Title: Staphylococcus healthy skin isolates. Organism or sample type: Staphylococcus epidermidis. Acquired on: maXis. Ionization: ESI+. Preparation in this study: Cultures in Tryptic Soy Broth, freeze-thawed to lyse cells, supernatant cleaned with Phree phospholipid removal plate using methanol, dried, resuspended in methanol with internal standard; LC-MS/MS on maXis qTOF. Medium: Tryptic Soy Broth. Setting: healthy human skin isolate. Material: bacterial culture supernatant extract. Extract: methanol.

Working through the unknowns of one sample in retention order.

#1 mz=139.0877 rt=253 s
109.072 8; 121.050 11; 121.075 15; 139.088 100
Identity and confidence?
The ion is C7H11N2O+. This scan alone may not settle the call.

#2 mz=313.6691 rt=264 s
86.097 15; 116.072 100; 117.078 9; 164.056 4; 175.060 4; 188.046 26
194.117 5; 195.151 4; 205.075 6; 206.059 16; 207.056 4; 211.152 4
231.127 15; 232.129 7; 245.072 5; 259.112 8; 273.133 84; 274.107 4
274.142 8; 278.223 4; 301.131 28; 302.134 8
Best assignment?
By mass alone: 86.097 C5H12N+. No formula scored well. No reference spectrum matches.

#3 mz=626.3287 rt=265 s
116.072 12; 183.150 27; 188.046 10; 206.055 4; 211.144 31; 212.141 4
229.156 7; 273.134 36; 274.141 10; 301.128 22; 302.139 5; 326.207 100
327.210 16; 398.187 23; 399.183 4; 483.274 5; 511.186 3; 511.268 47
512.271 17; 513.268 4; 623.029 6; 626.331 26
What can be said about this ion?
Fragment formulas: 211.144 C11H19N2O2+, 188.046 C9H6N3O2+, 183.150 C10H19N2O+. Likely formula C31H43N7O7 ([M+H]+, ion C31H44N7O7+).

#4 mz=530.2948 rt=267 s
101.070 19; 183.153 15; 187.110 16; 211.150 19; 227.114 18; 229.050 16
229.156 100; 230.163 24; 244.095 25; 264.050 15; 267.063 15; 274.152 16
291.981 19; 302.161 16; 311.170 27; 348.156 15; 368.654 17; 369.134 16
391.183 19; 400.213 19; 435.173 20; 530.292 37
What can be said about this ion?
By mass alone: 101.070 C4H9N2O+. No formula scored well. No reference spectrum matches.

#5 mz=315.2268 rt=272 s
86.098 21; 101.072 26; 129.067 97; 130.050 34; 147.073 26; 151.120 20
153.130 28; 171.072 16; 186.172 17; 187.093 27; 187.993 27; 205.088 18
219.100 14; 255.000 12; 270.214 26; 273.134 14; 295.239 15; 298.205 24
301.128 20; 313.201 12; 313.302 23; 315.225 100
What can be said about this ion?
The ion is C16H31N2O4+. This scan alone may not settle the call. Some main peaks are unassigned, so the spectrum may be mixed.

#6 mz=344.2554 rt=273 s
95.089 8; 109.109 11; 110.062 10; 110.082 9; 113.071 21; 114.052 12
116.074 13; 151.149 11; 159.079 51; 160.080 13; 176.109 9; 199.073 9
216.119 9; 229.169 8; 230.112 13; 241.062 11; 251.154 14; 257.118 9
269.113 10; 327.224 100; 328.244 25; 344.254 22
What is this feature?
Fragments: 327.224 C17H31N2O4+, 230.112 C9H16N3O4+, 229.169 C15H21N2+, 176.109 C11H14NO+, 151.149 C11H19+, 113.071 C5H9N2O+. Ion formula probably C17H34N3O4+.

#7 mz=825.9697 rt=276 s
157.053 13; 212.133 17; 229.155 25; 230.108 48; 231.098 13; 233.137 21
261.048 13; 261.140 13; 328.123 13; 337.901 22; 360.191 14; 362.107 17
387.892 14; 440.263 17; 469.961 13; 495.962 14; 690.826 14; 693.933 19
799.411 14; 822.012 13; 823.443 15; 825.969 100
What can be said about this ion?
Losses from the precursor: C5H8O4 to 693.933. No formula scored well. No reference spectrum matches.

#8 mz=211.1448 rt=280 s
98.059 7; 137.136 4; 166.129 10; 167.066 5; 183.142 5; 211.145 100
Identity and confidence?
Ion formula probably C11H19N2O2+. This scan alone may not settle the call.

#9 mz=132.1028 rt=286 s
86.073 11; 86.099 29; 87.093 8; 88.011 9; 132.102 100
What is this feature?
Ion formula probably C6H14NO2+.

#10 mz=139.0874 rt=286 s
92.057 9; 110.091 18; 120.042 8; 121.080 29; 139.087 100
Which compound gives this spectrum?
The ion is C7H11N2O+. This scan alone may not settle the call.

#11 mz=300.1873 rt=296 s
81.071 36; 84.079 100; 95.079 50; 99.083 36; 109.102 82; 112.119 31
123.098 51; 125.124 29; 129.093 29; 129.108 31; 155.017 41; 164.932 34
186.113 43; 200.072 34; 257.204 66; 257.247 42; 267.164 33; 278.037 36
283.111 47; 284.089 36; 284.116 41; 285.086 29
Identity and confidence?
By mass alone: 109.102 C8H13+, 84.079 C5H10N+, 81.071 C6H9+. Often a marker: 84.079 (lysine or pipecolate immonium); isomers are possible. No formula scored well. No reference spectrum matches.

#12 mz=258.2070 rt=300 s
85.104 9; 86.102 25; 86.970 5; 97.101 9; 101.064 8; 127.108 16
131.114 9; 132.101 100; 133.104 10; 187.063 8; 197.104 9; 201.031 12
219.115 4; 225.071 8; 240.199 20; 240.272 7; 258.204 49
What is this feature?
Losses from the precursor: H2O to 240.199. Fragments: 132.101 C6H14NO2+, 97.101 C7H13+. Ion formula probably C14H28NO3+.

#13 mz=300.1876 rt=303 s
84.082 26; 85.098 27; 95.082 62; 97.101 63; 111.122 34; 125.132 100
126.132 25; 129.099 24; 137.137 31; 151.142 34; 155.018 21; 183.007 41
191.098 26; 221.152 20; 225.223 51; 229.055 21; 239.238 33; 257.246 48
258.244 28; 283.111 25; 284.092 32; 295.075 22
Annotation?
By mass alone: 97.101 C7H13+, 84.082 C5H10N+. Often a marker: 84.082 (lysine or pipecolate immonium); isomers are possible. No formula scored well. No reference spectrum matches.

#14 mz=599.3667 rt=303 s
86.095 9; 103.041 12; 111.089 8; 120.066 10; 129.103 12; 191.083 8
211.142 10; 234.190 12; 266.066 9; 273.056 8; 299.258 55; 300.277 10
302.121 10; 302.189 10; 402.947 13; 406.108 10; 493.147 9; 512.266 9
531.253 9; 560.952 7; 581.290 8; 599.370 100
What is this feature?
By mass alone: 86.095 C5H12N+. Often a marker: 86.095 (leucine or isoleucine immonium); isomers are possible. Formula candidates: C34H51N2O7+ (score 0.42, explains 67%). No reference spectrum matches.

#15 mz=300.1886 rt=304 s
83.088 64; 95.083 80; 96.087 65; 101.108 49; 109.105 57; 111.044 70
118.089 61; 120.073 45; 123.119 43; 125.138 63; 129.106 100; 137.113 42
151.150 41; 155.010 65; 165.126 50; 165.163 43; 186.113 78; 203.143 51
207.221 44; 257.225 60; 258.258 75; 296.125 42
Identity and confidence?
By mass alone: 101.108 C5H13N2+. No formula scored well. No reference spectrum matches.

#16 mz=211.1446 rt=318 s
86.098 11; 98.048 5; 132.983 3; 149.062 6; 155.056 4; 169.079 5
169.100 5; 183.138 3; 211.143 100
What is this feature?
Ion formula probably C11H19N2O2+. This scan alone may not settle the call.

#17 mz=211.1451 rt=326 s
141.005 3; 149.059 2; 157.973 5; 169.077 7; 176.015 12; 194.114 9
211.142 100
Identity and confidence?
Ion formula probably C11H19N2O2+. This scan alone may not settle the call.

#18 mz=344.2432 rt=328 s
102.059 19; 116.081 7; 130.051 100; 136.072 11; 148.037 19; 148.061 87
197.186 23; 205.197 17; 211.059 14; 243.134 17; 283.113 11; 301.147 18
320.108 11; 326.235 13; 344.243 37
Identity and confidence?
Losses from the precursor: H2O to 326.235. Likely formula C18H33NO5 ([M+H]+, ion C18H34NO5+).

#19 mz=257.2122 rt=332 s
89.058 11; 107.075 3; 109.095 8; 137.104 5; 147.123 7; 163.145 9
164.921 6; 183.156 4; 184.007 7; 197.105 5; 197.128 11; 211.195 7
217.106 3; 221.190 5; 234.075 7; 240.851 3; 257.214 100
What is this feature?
Losses from the precursor: 2 H2O to 221.190. Ion formula probably C15H29O3+. This scan alone may not settle the call.

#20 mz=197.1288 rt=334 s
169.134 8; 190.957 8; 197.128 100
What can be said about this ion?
Losses from the precursor: CO to 169.134. Ion formula probably C10H17N2O2+. This scan alone may not settle the call.

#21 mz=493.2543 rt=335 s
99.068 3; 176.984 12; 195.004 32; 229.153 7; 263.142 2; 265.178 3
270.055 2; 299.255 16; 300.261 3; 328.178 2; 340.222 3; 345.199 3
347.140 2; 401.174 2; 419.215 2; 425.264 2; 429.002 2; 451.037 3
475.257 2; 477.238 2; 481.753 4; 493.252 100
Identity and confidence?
A weak lead: LPG 15:0, C21H43O9P, [M+Na]+. Another ion of the same compound would help confirm this.

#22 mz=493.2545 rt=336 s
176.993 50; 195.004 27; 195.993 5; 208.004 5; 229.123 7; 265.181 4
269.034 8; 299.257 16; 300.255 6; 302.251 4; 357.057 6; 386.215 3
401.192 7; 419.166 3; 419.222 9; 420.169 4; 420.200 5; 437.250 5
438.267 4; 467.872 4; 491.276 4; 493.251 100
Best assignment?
A weak lead: LPG 15:0, C21H43O9P, [M+Na]+. Another ion of the same compound would help confirm this.
